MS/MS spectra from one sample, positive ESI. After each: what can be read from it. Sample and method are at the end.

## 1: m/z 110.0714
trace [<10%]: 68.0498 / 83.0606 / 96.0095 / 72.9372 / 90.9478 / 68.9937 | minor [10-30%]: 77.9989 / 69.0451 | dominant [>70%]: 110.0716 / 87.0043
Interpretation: Likely formula C5H7N3 ([M+H]+, ion C5H8N3+). RT 19.8 min.

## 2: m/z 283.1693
trace [<10%]: 197.0606 [C13H9O2+ (loss of C6H14)] / 166.0776 / 157.0655 [C11H9O+] / 141.0699 [C11H9+] / 105.0696 / 220.0302 / 246.2879 / 152.0619 / 199.1109 / 146.1924 | minor [10-30%]: 212.0827 [C14H12O2+•] | dominant [>70%]: 283.1696 [C19H23O2+ precursor] / 227.1069 [C15H15O2+ (loss of C4H8)]
Interpretation: Ion formula probably C19H23O2+. RT 18.7 min.
Chance of each structure for C19H22O2 [M+H]+: CC(C)=CCc1c(C)ccc2c1C(=O)C(=O)C(C(C)C)=C2 9%; Miltirone, CC(C)C1=Cc2ccc3c(c2C(=O)C1=O)CCCC3(C)C 7%; 2,2,7,8-tetramethyl-5-phenyl-3,4-dihydrochromen-6-ol, Cc1c(C)c2c(c(-c3ccccc3)c1O)CCC(C)(C)O2 4%; something else 80%

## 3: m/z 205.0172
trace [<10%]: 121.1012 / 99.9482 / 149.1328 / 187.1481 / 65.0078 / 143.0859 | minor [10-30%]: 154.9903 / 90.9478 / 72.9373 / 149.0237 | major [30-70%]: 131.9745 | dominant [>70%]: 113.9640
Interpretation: Likely inorganic or metal-containing ion. RT 19.0 min.

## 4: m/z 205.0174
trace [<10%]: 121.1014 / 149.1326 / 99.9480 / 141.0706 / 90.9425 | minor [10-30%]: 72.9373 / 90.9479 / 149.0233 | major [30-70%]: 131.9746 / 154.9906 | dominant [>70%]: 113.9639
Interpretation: Likely inorganic or metal-containing ion. RT 19.3 min.

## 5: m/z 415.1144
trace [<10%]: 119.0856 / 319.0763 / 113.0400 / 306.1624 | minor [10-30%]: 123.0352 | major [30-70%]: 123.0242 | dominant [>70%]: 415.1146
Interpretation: Likely formula C26H16F2O3 ([M+H]+, ion C26H17F2O3+). Likely class: Benzene and substituted derivatives. RT 18.8 min.
Chance of each structure for C26H16F2O3 [M+H]+: O=C(c1ccc(F)cc1)c1ccc(Oc2ccc(C(=O)c3ccc(F)cc3)cc2)cc1 49%; O=C(c1ccc(Oc2ccc(C(=O)c3cccc(F)c3)cc2)cc1)c1cccc(F)c1 5%; something else 46%

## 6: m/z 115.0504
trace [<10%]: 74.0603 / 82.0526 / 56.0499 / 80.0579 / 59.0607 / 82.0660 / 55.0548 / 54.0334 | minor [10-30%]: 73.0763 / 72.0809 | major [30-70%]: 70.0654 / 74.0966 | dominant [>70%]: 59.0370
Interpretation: Ion formula probably C4H7N2O2+. RT 19.8 min.

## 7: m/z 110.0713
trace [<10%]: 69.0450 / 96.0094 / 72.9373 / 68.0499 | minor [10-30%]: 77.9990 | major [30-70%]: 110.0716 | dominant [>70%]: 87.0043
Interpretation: Likely formula C5H7N3 ([M+H]+, ion C5H8N3+). Some main peaks are unassigned, so the spectrum may be mixed. RT 19.9 min.

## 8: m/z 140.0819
trace [<10%]: 97.0763 [C5H9N2+ (loss of HNCO)] / 57.0450 [C2H5N2+ (loss of C4H5NO)] / 122.0716 [C6H8N3+ (loss of H2O)] / 57.9352 / 98.0966 | minor [10-30%]: 99.0555 [C4H7N2O+ (loss of C2H3N)] | major [30-70%]: 116.9720 / 140.0820 [C6H10N3O+ precursor] / 98.0715 [C4H8N3+ (loss of C2H2O)] | dominant [>70%]: 58.0292 [C2H4NO+ (loss of C4H6N2)]
Interpretation: Likely formula C6H9N3O ([M+H]+, ion C6H10N3O+). RT 19.4 min.
Chance of each structure for C6H9N3O [M+H]+: 2-methoxy-4,6-dimethyl-1,3,5-triazine, COc1nc(C)nc(C)n1 15%; something else 85%

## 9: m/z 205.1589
trace [<10%]: 119.0855 [C9H11+ (loss of C5H10O)] | minor [10-30%]: 143.0858 [C11H11+ (loss of C3H10O)] / 113.9638 / 91.0543 [C7H7+] / 205.1593 [C14H21O+ precursor] / 129.0700 / 121.0286 / 105.0704 [C8H9+] / 57.0703 [C4H9+] / 133.1015 [C10H13+ (loss of C4H8O)] | major [30-70%]: 131.0857 [C10H11+ (loss of C4H10O)] / 145.1014 [C11H13+ (loss of C3H8O)] | dominant [>70%]: 149.0235 / 173.1327 [C13H17+ (loss of CH4O)]
Interpretation: Ion formula C14H21O+; adduct and structure open. A better scan would help confirm this. RT 18.7 min.

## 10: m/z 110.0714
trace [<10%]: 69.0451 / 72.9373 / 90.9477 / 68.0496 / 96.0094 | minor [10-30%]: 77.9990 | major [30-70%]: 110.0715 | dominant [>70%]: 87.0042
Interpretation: Likely formula C5H7N3 ([M+H]+, ion C5H8N3+). Some main peaks are unassigned, so the spectrum may be mixed. RT 19.6 min.

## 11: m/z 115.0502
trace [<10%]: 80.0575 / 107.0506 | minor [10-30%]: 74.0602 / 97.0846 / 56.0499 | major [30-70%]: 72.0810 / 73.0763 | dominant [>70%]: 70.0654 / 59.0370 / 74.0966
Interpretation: Ion formula probably C4H7N2O2+. RT 19.4 min.

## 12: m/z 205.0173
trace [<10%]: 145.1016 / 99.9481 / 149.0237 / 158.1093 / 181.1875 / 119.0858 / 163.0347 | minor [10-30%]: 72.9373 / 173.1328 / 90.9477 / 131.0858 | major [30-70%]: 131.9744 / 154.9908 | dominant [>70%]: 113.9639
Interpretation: Likely inorganic or metal-containing ion. RT 18.6 min.

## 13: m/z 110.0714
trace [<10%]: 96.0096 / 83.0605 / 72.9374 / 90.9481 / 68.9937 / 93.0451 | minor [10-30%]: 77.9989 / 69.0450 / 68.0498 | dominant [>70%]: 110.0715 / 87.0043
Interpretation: Likely formula C5H7N3 ([M+H]+, ion C5H8N3+). RT 19.3 min.

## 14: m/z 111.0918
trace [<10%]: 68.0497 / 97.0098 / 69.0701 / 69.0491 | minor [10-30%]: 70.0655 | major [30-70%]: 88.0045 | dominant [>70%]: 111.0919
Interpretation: Ion formula C6H11N2+; adduct and structure open. RT 19.4 min.

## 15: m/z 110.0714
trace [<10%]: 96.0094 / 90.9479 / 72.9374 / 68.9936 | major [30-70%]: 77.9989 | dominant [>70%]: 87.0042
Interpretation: Ion formula probably C5H8N3+. A better scan would help confirm this. Some main peaks are unassigned, so the spectrum may be mixed. RT 19.1 min.

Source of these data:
Organism: Camellia sinensis
Instrument: Thermo Q-Exactive Focus
Material: dark tea leaves
Data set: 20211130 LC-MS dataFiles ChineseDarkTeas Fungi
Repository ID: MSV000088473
